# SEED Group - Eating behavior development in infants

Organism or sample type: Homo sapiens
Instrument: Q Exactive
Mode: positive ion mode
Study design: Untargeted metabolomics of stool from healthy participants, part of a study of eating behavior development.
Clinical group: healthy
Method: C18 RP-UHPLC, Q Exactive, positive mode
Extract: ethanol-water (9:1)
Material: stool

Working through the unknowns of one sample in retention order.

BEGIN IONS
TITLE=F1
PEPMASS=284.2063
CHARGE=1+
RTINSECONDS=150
57.0703 4
69.0701 5 C5H9+
70.0654 3
71.0856 3
73.0650 42 C4H9O+
83.0856 4
84.0809 4
86.0965 4
89.0597 100 C4H9O2+
90.0630 6
95.0855 3
97.1012 3
107.0701 3
110.0713 3
117.0909 49 C6H13O2+
133.0859 47
134.0881 3
150.0553 2
161.1172 10
177.1122 10
239.1491 8 C10H23O6+
267.1799 26 C12H27O6+
END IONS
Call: [M+NH4]+ of C12H26O6; best candidate, uncertain: 3,6,9,12,15-Pentaoxaheptadecan-1-ol, CCOCCOCCOCCOCCOCCO. Likely class: Organooxygen compounds.
Candidates for C12H26O6 [M+NH4]+, with the chance of each: 3,6,9,12,15-Pentaoxaheptadecan-1-ol, CCOCCOCCOCCOCCOCCO: 0.61; other: 0.39

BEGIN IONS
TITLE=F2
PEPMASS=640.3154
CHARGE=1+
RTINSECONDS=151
89.0597 3 C4H9O2+
133.0860 2
437.2354 37 C18H38NaO10+
438.2390 4
520.2731 1
640.3152 100 C26H51NNaO15+ (precursor)
END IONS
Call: Likely formula C26H51NO15 ([M+Na]+, ion C26H51NNaO15+). Another ion of the same compound would help confirm this.

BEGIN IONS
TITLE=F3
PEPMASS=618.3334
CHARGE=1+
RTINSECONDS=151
84.0444 19 C4H6NO+
87.0441 3
89.0597 45 C4H9O2+
96.0442 2
98.0600 3
126.0549 75 C6H8NO2+
127.0583 3
131.0701 1
133.0859 32
138.0549 78 C7H8NO2+
139.0581 3
144.0655 14 C6H10NO3+
168.0655 32 C8H10NO3+
177.1122 11 C8H17O4+
186.0761 30 C8H12NO4+
204.0867 100 C8H14NO5+
205.0900 3
221.1379 1
415.2537 8 C18H39O10+
447.3494 1
END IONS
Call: Likely formula C26H51NO15 ([M+H]+, ion C26H52NO15+).
Candidates for C26H51NO15 [M+H]+, with the chance of each: CC(=O)NC1C(OCCOCCOCCOCCOCCOCCOCCOCCOCCO)OC(CO)C(O)C1O (in silico): 0.19; other: 0.81

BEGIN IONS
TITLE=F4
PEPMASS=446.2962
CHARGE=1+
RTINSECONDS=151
59.0495 7 C3H7O+
87.0441 44 C4H7O2+
89.0597 100 C4H9O2+
102.0549 19
103.0389 67 C4H7O3+
103.0753 8 C5H11O2+
107.0703 4
121.0858 5 C5H13O3+
129.0545 4
131.0702 20 C6H11O3+
133.0859 59
147.0652 12 C6H11O4+
163.0966 4 C7H15O4+
175.0965 9 C8H15O4+
177.1121 16 C8H17O4+
191.0914 7 C8H15O5+
207.1228 6 C9H19O5+
239.1490 5 C10H23O6+
251.1488 3
269.1593 4
283.1747 9 C12H27O7+
428.2495 5
END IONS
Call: Likely formula C19H40O10 ([M+NH4]+, ion C19H44NO10+).
Candidates for C19H40O10 [M+NH4]+, with the chance of each: nonaethylene glycol monomethyl ether, COCCOCCOCCOCCOCCOCCOCCOCCOCCO: 0.30; CC(O)COCCOCCOCCOCCOCCOCCOCCOCCO: 0.03; other: 0.67

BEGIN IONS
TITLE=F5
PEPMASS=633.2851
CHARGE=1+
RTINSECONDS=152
87.0441 10 C4H7O2+
89.0597 15 C4H9O2+
126.0548 11 C6H8NO2+
138.0550 11 C7H8NO2+
204.0862 10
213.1231 11 C10H17N2O3+
217.1045 9
243.1204 11
261.1314 14
287.1460 13
305.1569 17
331.1724 13
349.1860 20
375.1988 13
393.2083 20
419.2246 12
437.2385 18
463.2488 20 C16H36N6NaO8+
481.2620 34
525.2882 60
571.2504 15
633.2841 100 C27H42N6NaO10+ (precursor)
END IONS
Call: Tentative composition C27H42N6NaO10+. Another ion of the same compound would help confirm this.

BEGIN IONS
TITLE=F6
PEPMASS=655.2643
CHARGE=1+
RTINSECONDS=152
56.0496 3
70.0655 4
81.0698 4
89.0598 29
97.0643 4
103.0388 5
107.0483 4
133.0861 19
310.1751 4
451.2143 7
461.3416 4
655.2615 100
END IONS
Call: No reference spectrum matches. No formula scored well. Low-mass fragments fit 103.0388 C4H7O3+, 89.0598 C4H9O2+, 81.0698 C6H9+, 70.0655 C4H8N+, 56.0496 C3H6N+. Commonly read as 89.0598 (polyethylene glycol unit), though other structures fit.

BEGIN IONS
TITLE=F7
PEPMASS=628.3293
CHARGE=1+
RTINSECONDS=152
71.0494 7 C4H7O+
86.0965 3
87.0442 11 C4H7O2+
89.0597 100 C4H9O2+
98.9840 3
109.0049 42
113.0594 3
124.9996 3
133.0858 44
135.0107 8
135.0204 23
153.0312 38
177.1120 10 C8H17O4+
179.0466 4
197.0584 17 C11H7N3O+•
215.0674 2
241.0822 9 C10H13N2O5+
285.1087 2
329.1346 3
447.3406 2
522.2867 7 C20H40N7O9+
611.3033 10 C27H43N6O10+
END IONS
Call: Likely formula C27H45N7O10 ([M+H]+, ion C27H46N7O10+). A better scan would help confirm this.

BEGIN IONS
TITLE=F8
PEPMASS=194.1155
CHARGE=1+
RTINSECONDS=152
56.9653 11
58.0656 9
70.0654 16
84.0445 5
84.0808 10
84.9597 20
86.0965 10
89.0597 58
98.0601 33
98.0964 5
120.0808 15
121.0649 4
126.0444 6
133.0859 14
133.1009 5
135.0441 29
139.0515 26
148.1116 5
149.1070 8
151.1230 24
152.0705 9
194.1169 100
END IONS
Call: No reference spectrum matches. No formula scored well. Low-mass fragments fit 152.0705 C8H10NO2+, 149.1070 C9H13N2+, 148.1116 C10H14N+, 120.0808 C8H10N+, 98.0964 C6H12N+, 98.0601 C5H8NO+, 89.0597 C4H9O2+, 86.0965 C5H12N+, 84.0808 C5H10N+, 84.0445 C4H6NO+, 70.0654 C4H8N+, 58.0656 C3H8N+. Commonly read as 120.0808 (phenylalanine immonium), 89.0597 (polyethylene glycol unit), 86.0965 (leucine or isoleucine immonium), though other structures fit.

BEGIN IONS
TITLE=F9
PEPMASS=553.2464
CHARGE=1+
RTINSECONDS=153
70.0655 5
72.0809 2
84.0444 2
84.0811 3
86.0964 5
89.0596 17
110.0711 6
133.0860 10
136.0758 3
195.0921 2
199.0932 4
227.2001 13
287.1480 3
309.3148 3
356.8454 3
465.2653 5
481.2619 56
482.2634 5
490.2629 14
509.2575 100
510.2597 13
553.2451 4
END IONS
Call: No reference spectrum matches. No formula scored well. Losses from the precursor: CO2 to 509.2575. Low-mass fragments fit 110.0711 C5H8N3+, 89.0596 C4H9O2+, 86.0964 C5H12N+. Commonly read as 89.0596 (polyethylene glycol unit), though other structures fit.

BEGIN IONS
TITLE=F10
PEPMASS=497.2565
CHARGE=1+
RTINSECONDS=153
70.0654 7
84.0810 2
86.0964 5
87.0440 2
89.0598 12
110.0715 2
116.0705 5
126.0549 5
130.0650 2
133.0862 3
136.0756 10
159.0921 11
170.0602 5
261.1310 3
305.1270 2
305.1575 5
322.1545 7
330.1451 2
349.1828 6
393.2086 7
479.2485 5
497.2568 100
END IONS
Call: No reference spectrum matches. No formula scored well. Low-mass fragments fit 159.0921 C10H11N2+, 136.0756 C8H10NO+, 130.0650 C9H8N+, 126.0549 C6H8NO2+, 116.0705 C5H10NO2+, 110.0715 C5H8N3+, 89.0598 C4H9O2+, 87.0440 C4H7O2+, 86.0964 C5H12N+, 84.0810 C5H10N+, 70.0654 C4H8N+. Commonly read as 159.0921 (tryptophan immonium), 136.0756 (tyrosine immonium), 130.0650 (indole methylene), though other structures fit.

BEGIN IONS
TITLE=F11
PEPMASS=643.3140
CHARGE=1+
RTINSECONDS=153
74.9851 1
89.0594 1 C4H9O2+
205.0901 1
227.1042 9
228.1072 6
229.1001 2
481.2618 27 C20H42NaO11+
482.2671 4
643.3148 100 C26H52NaO16+ (precursor)
END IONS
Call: Tentative composition C26H52NaO16+.
Candidates for C26H52O16 [M+Na]+, with the chance of each: OCCOCCOCCOCCOCCOCCOCCOCCOCCOCCOC1OC(CO)C(O)C(O)C1O (in silico): 0.14; other: 0.86

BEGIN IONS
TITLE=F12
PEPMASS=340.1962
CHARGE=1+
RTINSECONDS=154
59.0496 5 C3H7O+
87.0441 33 C4H7O2+
89.0597 45 C4H9O2+
103.0389 100 C4H7O3+
103.0752 6 C5H11O2+
104.0422 2
107.0706 2
119.0705 3
121.0860 5 C5H13O3+
131.0702 12 C6H11O3+
133.0858 36
147.0652 15 C6H11O4+
163.0964 2
175.0966 6 C8H15O4+
177.1120 4 C8H17O4+
191.0913 7 C8H15O5+
207.1224 5 C9H19O5+
209.1387 2
235.1174 7 C10H19O6+
295.1757 3
323.1696 5 C14H27O8+
340.1965 17 C14H30NO8+ (precursor)
END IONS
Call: [M+NH4]+ of C14H26O8; best candidate, uncertain: 1,4,7,10,13,16,19-heptaoxacyclohenicosan-2-one, O=C1COCCOCCOCCOCCOCCOCCO1.
Candidates for C14H26O8 [M+NH4]+, with the chance of each: 1,4,7,10,13,16,19-heptaoxacyclohenicosan-2-one, O=C1COCCOCCOCCOCCOCCOCCO1: 0.64; other: 0.36

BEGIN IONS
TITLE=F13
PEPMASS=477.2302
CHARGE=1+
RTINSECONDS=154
62.0605 3
73.0651 1
87.0441 6 C4H7O2+
89.0597 100 C4H9O2+
90.0630 7
107.0702 2
131.0703 2
133.0860 62
134.0893 6
177.1122 15 C8H17O4+
178.1157 2
221.1388 2
227.1044 2
283.1749 1
327.2010 1
371.2266 1
415.2539 9
416.2571 4
447.3452 2
477.2329 1 C21H34N4NaO7+ (precursor)
END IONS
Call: Tentative composition C21H34N4NaO7+. Another ion of the same compound would help confirm this.

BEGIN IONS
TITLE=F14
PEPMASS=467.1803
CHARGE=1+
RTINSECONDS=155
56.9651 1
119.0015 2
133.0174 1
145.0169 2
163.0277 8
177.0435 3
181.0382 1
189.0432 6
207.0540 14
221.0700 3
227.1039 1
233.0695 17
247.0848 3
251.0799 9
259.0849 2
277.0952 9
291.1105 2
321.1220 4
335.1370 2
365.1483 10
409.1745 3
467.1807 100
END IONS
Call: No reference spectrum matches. No formula scored well. Losses from the precursor: C6H10O4 to 321.1220.

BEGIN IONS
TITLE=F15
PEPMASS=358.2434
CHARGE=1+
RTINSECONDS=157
59.0496 72 C3H7O+
70.0654 2
84.0445 2
84.0808 4
86.0965 9
87.0441 7 C4H7O2+
89.0597 80 C4H9O2+
103.0753 100 C5H11O2+
104.0786 3
116.0706 5
126.0549 2
129.1021 5
133.0859 51
138.0548 5
144.1017 3
147.1015 37 C7H15O3+
177.1121 12 C8H17O4+
253.1639 2
284.0945 4
297.1893 2
341.2171 24 C15H33O8+
342.2189 2
END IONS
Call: [M+NH4]+ of C15H32O8, probably COCCOCCOCCOCCOCCOCCOCCO.
Candidates for C15H32O8 [M+NH4]+, with the chance of each: COCCOCCOCCOCCOCCOCCOCCO: 0.78; other: 0.22
